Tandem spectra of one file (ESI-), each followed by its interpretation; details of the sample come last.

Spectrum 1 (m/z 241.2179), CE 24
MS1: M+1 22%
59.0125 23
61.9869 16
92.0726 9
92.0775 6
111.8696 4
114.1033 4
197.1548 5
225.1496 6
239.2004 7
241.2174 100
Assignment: Tentative composition C15H29O2-. May be an in-source fragment. RT 906 s.

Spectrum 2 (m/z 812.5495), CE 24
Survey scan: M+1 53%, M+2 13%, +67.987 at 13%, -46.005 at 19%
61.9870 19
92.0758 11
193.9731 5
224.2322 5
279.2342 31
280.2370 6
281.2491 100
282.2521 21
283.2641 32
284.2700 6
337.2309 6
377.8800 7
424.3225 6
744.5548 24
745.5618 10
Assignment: Tentative composition C44H79NO10P-. RT 898 s.
Fragment ions: 279.2342: C18H31O2-; 281.2491: C18H33O2-; 283.2641: C18H35O2-; 424.3225: C28H42NO2-

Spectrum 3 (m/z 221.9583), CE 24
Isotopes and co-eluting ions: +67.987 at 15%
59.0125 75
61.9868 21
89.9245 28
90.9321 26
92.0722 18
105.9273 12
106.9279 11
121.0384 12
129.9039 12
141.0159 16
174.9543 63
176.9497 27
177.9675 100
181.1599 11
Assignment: Likely inorganic or metal-containing ion. RT 907 s.

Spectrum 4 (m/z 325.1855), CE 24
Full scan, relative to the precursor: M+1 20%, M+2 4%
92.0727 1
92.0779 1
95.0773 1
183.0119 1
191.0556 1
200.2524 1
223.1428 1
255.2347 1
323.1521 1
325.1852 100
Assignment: Ion C18H29O3S-, likely [M-H]- of C18H30O3S; structure open. RT 898 s.

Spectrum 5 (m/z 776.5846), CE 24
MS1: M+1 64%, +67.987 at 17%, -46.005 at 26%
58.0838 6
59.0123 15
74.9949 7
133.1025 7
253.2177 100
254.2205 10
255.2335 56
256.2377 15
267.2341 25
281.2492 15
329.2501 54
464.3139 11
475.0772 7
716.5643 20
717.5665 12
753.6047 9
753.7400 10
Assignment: Tentative composition C42H83NO9P-. Class: Glycerophospholipids. RT 902 s.
Fragment ions: 133.1025: C10H13-; 253.2177: C16H29O2-; 255.2335: C16H31O2-; 267.2341: C17H31O2-; 281.2492: C18H33O2-; 329.2501: C22H33O2-

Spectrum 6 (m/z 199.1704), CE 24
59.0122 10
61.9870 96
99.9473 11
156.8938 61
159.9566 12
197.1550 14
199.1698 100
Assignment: Likely inorganic or metal-containing ion. The spectrum may be mixed. RT 904 s.

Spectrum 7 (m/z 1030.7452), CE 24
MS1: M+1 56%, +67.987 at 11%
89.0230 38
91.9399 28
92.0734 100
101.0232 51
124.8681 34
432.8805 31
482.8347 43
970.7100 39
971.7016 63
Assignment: Tentative composition C56H104NO15-. Some main peaks are unassigned, so the spectrum may be mixed. RT 902 s.

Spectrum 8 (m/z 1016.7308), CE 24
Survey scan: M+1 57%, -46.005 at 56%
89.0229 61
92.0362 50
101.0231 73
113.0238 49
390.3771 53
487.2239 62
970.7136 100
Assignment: Tentative composition C55H102NO15-. RT 902 s.

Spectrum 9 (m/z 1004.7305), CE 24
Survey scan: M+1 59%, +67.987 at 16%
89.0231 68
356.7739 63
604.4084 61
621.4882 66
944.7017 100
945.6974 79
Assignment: Tentative composition C54H102NO15-. RT 893 s.

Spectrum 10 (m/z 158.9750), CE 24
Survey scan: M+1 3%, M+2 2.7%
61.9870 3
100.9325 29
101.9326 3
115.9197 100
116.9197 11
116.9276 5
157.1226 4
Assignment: Likely inorganic or metal-containing ion. RT 900 s.

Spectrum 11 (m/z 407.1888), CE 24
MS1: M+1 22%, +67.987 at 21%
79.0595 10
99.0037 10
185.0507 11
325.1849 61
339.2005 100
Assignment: Tentative composition C20H32NaO5S-. This ion alone may not settle the call. RT 908 s.
Fragment ions: 325.1849: C18H29O3S- (C2H3NaO2 lost); 339.2005: C19H31O3S- (CHNaO2 lost)

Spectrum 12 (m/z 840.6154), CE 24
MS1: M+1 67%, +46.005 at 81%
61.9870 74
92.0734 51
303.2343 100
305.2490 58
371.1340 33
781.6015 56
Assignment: Tentative composition C47H87NO9P-. Class: Glycerophospholipids. RT 900 s.
Fragment ions: 303.2343: C20H31O2-; 305.2490: C20H33O2-; 781.6015: C45H84NO7P-•

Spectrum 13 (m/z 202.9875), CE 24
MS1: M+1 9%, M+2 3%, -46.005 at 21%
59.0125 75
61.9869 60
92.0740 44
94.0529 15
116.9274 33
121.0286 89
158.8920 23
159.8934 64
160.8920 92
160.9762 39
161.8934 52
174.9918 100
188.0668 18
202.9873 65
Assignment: Likely inorganic or metal-containing ion. A better scan would help confirm this. RT 901 s.

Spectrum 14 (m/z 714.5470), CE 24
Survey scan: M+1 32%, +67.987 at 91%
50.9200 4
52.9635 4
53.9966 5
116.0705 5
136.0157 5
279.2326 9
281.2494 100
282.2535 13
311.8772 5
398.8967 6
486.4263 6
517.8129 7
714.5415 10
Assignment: Tentative composition C40H77NO7P-. RT 898 s.
Fragment ions: 279.2326: C18H31O2-; 281.2494: C18H33O2-; 714.5415: C40H77NO7P- precursor

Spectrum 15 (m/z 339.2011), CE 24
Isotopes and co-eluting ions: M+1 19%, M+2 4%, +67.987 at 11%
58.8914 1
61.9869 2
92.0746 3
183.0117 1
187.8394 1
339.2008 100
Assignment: Tentative composition C19H31O3S-. A better scan would help confirm this. RT 903 s.

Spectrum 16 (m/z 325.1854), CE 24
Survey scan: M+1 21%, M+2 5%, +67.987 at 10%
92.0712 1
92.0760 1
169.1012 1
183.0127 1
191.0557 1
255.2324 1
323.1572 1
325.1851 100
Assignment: Ion C18H29O3S-, likely [M-H]- of C18H30O3S; structure open. RT 909 s.

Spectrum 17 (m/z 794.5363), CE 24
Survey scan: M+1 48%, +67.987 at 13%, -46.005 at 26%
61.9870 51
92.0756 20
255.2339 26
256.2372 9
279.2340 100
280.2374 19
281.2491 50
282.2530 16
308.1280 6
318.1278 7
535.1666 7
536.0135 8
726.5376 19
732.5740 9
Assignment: Tentative composition C42H78NNaO9P-. Class: Glycerophospholipids. This ion alone may not settle the call. RT 895 s.
Fragment ions: 255.2339: C16H31O2-; 279.2340: C18H31O2-; 281.2491: C18H33O2-

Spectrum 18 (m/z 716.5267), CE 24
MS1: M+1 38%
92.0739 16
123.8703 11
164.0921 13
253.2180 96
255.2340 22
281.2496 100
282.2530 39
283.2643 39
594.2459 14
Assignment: Ion C39H75NO8P-, likely [M-H]- of C39H76NO8P; structure open. Class: Glycerophospholipids. RT 894 s.
Fragment ions: 253.2180: C16H29O2-; 255.2340: C16H31O2-; 281.2496: C18H33O2-; 283.2643: C18H35O2-

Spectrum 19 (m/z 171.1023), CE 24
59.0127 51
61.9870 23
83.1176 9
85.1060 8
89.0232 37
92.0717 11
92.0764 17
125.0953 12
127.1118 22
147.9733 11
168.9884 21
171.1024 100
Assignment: Mass differences fit CO2 to 127.1118. The spectrum may be mixed. RT 899 s.

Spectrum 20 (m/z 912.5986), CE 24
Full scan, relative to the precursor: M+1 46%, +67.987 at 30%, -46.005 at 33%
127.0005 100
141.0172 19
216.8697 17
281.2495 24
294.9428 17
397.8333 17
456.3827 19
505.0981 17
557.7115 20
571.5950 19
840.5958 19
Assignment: Tentative composition C47H88NNaO12P-. This ion alone may not settle the call. RT 895 s.

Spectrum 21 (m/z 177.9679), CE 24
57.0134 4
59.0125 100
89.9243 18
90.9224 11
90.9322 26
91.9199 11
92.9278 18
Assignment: Likely inorganic or metal-containing ion. RT 905 s.

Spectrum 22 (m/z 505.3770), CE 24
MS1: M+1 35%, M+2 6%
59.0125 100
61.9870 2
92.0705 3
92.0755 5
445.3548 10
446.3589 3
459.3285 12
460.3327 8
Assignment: Candidate ion formulas, none certain: C28H49N4O4- (67% of fragment height). Mass differences fit C2H4O2 to 445.3548. RT 905 s.

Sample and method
Source: Homo sapiens
MS platform: Thermo Q Exactive Orbitrap
Sample metadata: material: cultured cells; strain: THP1; genotype: IFITM3 overexpression; group: THP1 Oe-IFITM3; chromatography: Reversed phase; ACQUITY UPLC HSS T3 (150 x 2.1mm,1.8um)
Data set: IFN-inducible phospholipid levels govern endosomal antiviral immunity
